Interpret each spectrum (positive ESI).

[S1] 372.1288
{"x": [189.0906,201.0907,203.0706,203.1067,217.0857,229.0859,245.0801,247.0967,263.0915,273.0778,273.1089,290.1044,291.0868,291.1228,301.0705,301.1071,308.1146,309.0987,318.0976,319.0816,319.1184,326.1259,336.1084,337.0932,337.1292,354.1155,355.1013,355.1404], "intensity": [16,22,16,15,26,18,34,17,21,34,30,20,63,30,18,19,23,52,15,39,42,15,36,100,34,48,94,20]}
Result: The ion is C16H22NO9+. tR 2.0 min.

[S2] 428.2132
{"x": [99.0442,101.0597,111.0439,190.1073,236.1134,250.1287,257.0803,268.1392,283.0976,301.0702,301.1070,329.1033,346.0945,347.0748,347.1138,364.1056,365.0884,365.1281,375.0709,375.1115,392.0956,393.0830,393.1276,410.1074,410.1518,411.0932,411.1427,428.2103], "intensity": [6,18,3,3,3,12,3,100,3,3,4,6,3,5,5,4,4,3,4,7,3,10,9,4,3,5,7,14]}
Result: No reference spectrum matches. Formula: undetermined. Fragments with one fitting formula: 101.0597 C5H9O2+, 99.0442 C5H7O2+. tR 1.7 min.

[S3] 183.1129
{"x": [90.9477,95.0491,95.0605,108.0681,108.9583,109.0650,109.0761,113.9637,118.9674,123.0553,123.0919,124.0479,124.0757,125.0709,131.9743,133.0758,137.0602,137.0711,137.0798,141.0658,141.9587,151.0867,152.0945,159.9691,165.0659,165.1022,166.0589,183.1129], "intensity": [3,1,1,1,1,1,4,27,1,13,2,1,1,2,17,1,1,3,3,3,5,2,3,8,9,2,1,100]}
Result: Tentative composition C9H15N2O2+. This ion alone may not settle the call. tR 0.9 min.

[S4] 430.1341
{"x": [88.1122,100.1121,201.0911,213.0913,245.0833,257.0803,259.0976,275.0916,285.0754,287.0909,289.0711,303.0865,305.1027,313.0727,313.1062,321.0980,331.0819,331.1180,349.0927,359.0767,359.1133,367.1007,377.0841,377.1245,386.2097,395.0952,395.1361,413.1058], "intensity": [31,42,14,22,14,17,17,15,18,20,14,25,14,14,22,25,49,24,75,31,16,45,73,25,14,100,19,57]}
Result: The ion is C18H24NO11+. tR 1.4 min.

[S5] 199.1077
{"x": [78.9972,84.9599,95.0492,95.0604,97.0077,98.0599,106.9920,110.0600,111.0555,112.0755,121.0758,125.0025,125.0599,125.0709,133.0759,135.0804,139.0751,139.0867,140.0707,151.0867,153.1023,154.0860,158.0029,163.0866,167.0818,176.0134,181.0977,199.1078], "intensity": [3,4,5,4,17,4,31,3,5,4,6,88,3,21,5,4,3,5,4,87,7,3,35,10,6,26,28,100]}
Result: Tentative composition C9H15N2O3+. tR 0.9 min.

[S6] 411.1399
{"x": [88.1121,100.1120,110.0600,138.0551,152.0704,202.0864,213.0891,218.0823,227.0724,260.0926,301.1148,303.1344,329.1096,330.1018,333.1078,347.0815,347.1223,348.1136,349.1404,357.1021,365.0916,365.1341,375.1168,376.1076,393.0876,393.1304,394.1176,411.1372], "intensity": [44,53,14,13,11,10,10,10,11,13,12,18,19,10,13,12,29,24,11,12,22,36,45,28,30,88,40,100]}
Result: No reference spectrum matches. Formula: undetermined. Losses from the precursor: H2O to 393.1304, CH2O2 to 365.1341. Fragments with one fitting formula: 152.0704 C8H10NO2+, 138.0551 C7H8NO2+, 110.0600 C6H8NO+, 100.1120 C6H14N+, 88.1121 C5H14N+. tR 1.3 min.

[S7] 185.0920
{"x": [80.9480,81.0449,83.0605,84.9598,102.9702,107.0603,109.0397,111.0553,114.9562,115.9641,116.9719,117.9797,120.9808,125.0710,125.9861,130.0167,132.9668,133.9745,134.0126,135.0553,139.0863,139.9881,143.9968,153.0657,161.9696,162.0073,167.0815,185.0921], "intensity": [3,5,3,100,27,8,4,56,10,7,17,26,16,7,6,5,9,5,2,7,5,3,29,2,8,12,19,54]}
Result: Tentative composition C8H13N2O3+. Much of the strong signal is not assigned to this ion. tR 0.8 min.

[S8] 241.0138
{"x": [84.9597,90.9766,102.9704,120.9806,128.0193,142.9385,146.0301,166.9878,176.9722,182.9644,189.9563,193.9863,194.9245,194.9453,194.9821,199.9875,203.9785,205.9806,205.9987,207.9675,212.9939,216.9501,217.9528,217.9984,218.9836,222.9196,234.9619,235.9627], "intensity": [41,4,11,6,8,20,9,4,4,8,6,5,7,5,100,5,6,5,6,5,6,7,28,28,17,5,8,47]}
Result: Reads as inorganic or metal-containing ion. (p = 0.80). tR 0.6 min.

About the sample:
Source given for the study: environmental samples
Acquired on: Q Exactive
Preparation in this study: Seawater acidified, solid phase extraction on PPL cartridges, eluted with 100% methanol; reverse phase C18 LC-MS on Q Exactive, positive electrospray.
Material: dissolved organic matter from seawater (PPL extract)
Extract: solid phase extraction (PPL), methanol
Method: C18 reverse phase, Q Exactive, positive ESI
Study: Lab ETNP 2017 and 2018
